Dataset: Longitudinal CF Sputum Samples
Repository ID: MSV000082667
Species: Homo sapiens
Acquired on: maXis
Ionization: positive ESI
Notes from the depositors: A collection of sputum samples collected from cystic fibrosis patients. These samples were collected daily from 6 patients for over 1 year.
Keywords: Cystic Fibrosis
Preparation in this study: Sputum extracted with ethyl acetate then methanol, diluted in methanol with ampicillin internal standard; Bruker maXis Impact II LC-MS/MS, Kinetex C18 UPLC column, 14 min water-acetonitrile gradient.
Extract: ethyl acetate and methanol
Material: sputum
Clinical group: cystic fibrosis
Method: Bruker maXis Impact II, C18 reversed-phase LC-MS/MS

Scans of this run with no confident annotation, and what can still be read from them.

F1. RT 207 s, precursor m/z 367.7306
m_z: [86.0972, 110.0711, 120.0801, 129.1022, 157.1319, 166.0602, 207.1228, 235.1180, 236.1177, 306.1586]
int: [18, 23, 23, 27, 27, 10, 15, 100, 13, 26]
Fragments with one fitting formula: 166.0602 C7H8N3O2+, 129.1022 C6H13N2O+, 120.0801 C8H10N+, 110.0711 C5H8N3+. Commonly read as 120.0801 (phenylalanine immonium), 110.0711 (histidine immonium), though other structures fit.

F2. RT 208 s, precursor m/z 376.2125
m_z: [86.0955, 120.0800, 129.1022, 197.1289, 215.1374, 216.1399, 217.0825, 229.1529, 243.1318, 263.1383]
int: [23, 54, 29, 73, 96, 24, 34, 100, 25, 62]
Fragments with one fitting formula: 129.1022 C6H13N2O+, 120.0800 C8H10N+. Commonly read as 120.0800 (phenylalanine immonium), though other structures fit.

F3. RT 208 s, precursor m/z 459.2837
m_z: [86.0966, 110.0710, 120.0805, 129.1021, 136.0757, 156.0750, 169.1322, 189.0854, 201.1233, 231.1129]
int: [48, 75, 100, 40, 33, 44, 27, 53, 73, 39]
Fragments with one fitting formula: 136.0757 C8H10NO+, 129.1021 C6H13N2O+, 120.0805 C8H10N+, 110.0710 C5H8N3+, 86.0966 C5H12N+. Commonly read as 136.0757 (tyrosine immonium), 120.0805 (phenylalanine immonium), 110.0710 (histidine immonium), though other structures fit.

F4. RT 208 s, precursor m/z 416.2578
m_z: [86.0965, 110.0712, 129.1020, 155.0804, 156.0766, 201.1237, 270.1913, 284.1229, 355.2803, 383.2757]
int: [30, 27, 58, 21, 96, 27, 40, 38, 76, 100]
Fragments with one fitting formula: 156.0766 C6H10N3O2+, 129.1020 C6H13N2O+, 110.0712 C5H8N3+, 86.0965 C5H12N+. Commonly read as 110.0712 (histidine immonium), 86.0965 (leucine or isoleucine immonium), though other structures fit.

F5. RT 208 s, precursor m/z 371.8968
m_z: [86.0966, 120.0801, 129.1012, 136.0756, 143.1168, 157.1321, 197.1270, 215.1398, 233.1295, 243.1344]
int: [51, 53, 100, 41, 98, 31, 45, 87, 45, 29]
Fragments with one fitting formula: 136.0756 C8H10NO+, 120.0801 C8H10N+, 86.0966 C5H12N+. Commonly read as 136.0756 (tyrosine immonium), 120.0801 (phenylalanine immonium), 86.0966 (leucine or isoleucine immonium), though other structures fit.

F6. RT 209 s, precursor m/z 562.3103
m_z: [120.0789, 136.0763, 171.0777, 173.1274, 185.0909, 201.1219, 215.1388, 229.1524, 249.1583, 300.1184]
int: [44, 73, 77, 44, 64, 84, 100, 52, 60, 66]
No confident match or formula.

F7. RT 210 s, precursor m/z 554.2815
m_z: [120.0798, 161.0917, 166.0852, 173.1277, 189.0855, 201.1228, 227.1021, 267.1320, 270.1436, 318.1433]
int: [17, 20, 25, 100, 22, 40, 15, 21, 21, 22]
Likely formula C25H39N5O9 ([M+H]+, ion C25H40N5O9+).
Fragment ions: 120.0798 C8H10N+ | 161.0917 C6H13N2O3+ | 166.0852 C9H12NO2+ | 173.1277 C8H17N2O2+ | 201.1228 C9H17N2O3+ | 227.1021 C10H15N2O4+ | 267.1320 C11H17N5O3+• | 270.1436 C12H20N3O4+ | 318.1433 C16H20N3O4+

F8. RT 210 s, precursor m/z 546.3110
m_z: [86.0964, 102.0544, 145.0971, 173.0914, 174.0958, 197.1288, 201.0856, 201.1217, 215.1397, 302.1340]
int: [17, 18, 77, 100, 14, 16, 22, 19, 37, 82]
Best ion formula, uncertain: C24H44N5O9+.
Fragment ions: 86.0964 C5H12N+ | 102.0544 C4H8NO2+ | 145.0971 C6H13N2O2+ | 173.0914 C7H13N2O3+ | 197.1288 C10H17N2O2+ | 302.1340 C12H20N3O6+

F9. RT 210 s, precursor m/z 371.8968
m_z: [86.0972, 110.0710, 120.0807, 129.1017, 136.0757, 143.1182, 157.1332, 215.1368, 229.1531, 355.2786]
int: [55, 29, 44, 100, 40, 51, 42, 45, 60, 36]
Fragments with one fitting formula: 157.1332 C8H17N2O+, 136.0757 C8H10NO+, 129.1017 C6H13N2O+, 120.0807 C8H10N+, 110.0710 C5H8N3+. Commonly read as 136.0757 (tyrosine immonium), 120.0807 (phenylalanine immonium), 110.0710 (histidine immonium), though other structures fit.

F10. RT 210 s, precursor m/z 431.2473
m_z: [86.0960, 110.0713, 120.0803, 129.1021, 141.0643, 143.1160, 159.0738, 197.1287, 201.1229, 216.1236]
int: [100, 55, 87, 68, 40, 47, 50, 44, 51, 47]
Fragments with one fitting formula: 129.1021 C6H13N2O+, 120.0803 C8H10N+, 110.0713 C5H8N3+, 86.0960 C5H12N+. Commonly read as 120.0803 (phenylalanine immonium), 110.0713 (histidine immonium), 86.0960 (leucine or isoleucine immonium), though other structures fit.

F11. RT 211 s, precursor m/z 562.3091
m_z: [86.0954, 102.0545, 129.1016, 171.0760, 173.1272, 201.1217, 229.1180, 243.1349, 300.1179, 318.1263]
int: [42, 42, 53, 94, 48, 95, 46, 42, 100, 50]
Best ion formula, uncertain: C24H44N5O10+.
Fragment ions: 86.0954 C5H12N+ | 102.0545 C4H8NO2+ | 129.1016 C6H13N2O+ | 171.0760 C7H11N2O3+ | 173.1272 C8H17N2O2+ | 229.1180 C10H17N2O4+ | 300.1179 C12H18N3O6+

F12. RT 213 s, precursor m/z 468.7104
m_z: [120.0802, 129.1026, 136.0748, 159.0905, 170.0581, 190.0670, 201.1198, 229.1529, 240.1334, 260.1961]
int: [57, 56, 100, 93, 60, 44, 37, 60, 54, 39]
Fragments with one fitting formula: 120.0802 C8H10N+. Commonly read as 120.0802 (phenylalanine immonium), though other structures fit.

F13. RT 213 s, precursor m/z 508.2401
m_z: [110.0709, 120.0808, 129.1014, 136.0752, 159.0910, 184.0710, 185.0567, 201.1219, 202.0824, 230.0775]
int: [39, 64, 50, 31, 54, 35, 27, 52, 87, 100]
Fragments with one fitting formula: 159.0910 C10H11N2+, 136.0752 C8H10NO+, 120.0808 C8H10N+, 110.0709 C5H8N3+. Commonly read as 159.0910 (tryptophan immonium), 136.0752 (tyrosine immonium), 120.0808 (phenylalanine immonium), though other structures fit.

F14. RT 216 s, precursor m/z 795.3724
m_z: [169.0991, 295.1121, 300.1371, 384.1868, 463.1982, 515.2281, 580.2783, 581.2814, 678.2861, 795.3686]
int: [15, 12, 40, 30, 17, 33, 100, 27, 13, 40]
Best ion formula, uncertain: C35H55N8O11S+.

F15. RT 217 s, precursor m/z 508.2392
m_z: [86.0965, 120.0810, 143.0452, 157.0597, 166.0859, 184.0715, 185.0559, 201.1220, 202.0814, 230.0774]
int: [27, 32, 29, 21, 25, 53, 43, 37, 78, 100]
Fragments with one fitting formula: 143.0452 C5H7N2O3+, 120.0810 C8H10N+, 86.0965 C5H12N+. Commonly read as 120.0810 (phenylalanine immonium), though other structures fit. Ranked ion formulas (unconfirmed): C23H34N5O8+, score 0.11.

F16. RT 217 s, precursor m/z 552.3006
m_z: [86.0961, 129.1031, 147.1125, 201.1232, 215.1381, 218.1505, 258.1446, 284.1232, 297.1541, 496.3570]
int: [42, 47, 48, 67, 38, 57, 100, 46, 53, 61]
Best ion formula, uncertain: C26H42N5O8+.
Fragment ions: 86.0961 C5H12N+ | 147.1125 C6H15N2O2+ | 201.1232 C9H17N2O3+ | 215.1381 C10H19N2O3+ | 258.1446 C11H20N3O4+ | 284.1232 C12H18N3O5+

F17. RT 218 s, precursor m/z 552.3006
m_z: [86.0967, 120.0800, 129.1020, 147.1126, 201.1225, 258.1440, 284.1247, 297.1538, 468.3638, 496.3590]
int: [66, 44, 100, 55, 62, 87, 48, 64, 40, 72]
Best ion formula, uncertain: C26H42N5O8+.
Fragment ions: 86.0967 C5H12N+ | 120.0800 C8H10N+ | 129.1020 C6H13N2O+ | 147.1126 C6H15N2O2+ | 201.1225 C9H17N2O3+ | 258.1440 C11H20N3O4+ | 284.1247 C14H20O6+• | 297.1538 C12H25O8+

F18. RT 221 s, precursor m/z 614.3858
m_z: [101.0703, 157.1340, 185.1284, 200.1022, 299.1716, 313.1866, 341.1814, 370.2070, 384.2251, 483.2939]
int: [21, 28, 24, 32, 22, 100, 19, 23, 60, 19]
Tentatively CCC(C)C(NC(=O)C(NC(=O)C(C)NC(=O)C(C)N)C(C)C)C(=O)NC(CCC(N)=O)C(=O)NC(CC(C)C)C(=O)O or a related isomer (C28H51N7O8, [M+H]+). Class: Carboxylic acids and derivatives.
Fragment ions: 101.0703 C4H9N2O+ | 157.1340 C8H17N2O+ | 185.1284 C9H17N2O2+ | 200.1022 C8H14N3O3+ | 299.1716 C13H23N4O4+ | 313.1866 C14H25N4O4+ | 341.1814 C15H25N4O5+ | 370.2070 C16H28N5O5+ | 384.2251 C19H32N2O6+•

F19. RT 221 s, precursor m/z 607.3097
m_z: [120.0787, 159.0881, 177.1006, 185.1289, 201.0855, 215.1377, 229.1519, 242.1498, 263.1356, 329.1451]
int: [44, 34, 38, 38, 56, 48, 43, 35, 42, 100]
Best ion formula, uncertain: C28H43N6O9+. A better scan would help confirm this.
Fragment ions: 159.0881 C5H11N4O2+ | 177.1006 C8H11N5+• | 185.1289 C9H17N2O2+ | 201.0855 C6H11N5O3+• | 215.1377 C10H19N2O3+ | 242.1498 C11H20N3O3+ | 329.1451 C13H21N4O6+

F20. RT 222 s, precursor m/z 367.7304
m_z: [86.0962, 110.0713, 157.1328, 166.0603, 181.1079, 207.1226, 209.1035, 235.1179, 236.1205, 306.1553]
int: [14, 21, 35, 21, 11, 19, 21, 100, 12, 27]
Fragments with one fitting formula: 157.1328 C8H17N2O+, 110.0713 C5H8N3+, 86.0962 C5H12N+. Commonly read as 110.0713 (histidine immonium), though other structures fit.

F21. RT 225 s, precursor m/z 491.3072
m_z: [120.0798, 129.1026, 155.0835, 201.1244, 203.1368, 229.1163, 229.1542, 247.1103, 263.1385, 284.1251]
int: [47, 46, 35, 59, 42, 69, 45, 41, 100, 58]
Unknown.

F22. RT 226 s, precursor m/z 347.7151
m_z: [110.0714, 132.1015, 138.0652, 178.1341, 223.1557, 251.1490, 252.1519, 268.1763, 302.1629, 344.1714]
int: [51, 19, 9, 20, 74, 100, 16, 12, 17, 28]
Fragments with one fitting formula: 132.1015 C6H14NO2+, 110.0714 C5H8N3+. Commonly read as 110.0714 (histidine immonium), though other structures fit.

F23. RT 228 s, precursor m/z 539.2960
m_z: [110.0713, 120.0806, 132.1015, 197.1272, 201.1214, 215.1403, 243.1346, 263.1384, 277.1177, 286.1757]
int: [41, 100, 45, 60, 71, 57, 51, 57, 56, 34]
Fragments with one fitting formula: 132.1015 C6H14NO2+, 120.0806 C8H10N+, 110.0713 C5H8N3+. Commonly read as 120.0806 (phenylalanine immonium), 110.0713 (histidine immonium), though other structures fit.

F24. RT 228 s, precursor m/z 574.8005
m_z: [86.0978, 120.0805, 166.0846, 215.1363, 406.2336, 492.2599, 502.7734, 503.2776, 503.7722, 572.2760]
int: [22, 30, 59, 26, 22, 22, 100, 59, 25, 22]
Fragments with one fitting formula: 120.0805 C8H10N+. Commonly read as 120.0805 (phenylalanine immonium), though other structures fit.

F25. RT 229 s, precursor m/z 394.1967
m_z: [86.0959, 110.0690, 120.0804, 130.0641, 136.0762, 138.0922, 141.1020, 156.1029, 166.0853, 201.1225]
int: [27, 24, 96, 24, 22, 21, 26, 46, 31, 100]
Tentatively Asp-Leu-Phe, CC(C)CC(NC(=O)C(N)CC(=O)O)C(=O)NC(Cc1ccccc1)C(=O)O or a related isomer (C19H27N3O6, [M+H]+). Class: Polypeptides.
Chance of each structure for C19H27N3O6 [M+H]+: Asp-Leu-Phe, CC(C)CC(NC(=O)C(N)CC(=O)O)C(=O)NC(Cc1ccccc1)C(=O)O: 23% | Asp-Ile-Phe, CCC(C)C(NC(=O)C(N)CC(=O)O)C(=O)NC(Cc1ccccc1)C(=O)O: 9% | other: 68%
Fragment ions: 86.0959 C5H12N+ | 120.0804 C8H10N+ | 130.0641 C9H8N+ | 136.0762 C8H10NO+ | 141.1020 C7H13N2O+ | 166.0853 C9H12NO2+ | 201.1225 C9H17N2O3+

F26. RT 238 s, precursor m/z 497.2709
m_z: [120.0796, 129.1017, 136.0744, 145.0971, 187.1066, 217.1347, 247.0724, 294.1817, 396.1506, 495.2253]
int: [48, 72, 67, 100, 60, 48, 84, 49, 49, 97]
Fragments with one fitting formula: 145.0971 C6H13N2O2+, 129.1017 C6H13N2O+.

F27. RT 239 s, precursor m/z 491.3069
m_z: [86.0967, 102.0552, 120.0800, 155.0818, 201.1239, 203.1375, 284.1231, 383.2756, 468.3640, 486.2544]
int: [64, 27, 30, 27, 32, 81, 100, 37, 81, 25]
Fragments with one fitting formula: 120.0800 C8H10N+, 102.0552 C4H8NO2+, 86.0967 C5H12N+. Commonly read as 120.0800 (phenylalanine immonium), 86.0967 (leucine or isoleucine immonium), though other structures fit.

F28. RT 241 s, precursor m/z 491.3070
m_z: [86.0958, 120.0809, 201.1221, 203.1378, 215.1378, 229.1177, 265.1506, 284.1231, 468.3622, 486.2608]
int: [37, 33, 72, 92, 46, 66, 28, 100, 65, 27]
Fragments with one fitting formula: 120.0809 C8H10N+, 86.0958 C5H12N+. Commonly read as 120.0809 (phenylalanine immonium), 86.0958 (leucine or isoleucine immonium), though other structures fit.

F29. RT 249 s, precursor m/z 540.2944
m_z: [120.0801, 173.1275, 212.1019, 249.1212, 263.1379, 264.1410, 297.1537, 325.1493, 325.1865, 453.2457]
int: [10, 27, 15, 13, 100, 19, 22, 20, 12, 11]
Fragments with one fitting formula: 120.0801 C8H10N+.

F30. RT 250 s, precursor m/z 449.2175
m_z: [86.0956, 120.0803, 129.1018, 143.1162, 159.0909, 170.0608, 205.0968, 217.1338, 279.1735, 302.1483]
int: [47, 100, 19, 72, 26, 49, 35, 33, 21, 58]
Best ion formula, uncertain: C25H29N4O4+.
Fragment ions: 86.0956 C5H12N+ | 120.0803 C8H10N+ | 129.1018 C6H13N2O+ | 159.0909 C10H11N2+ | 205.0968 C11H13N2O2+ | 217.1338 C13H17N2O+ | 279.1735 C20H23O+ | 302.1483 C16H20N3O3+
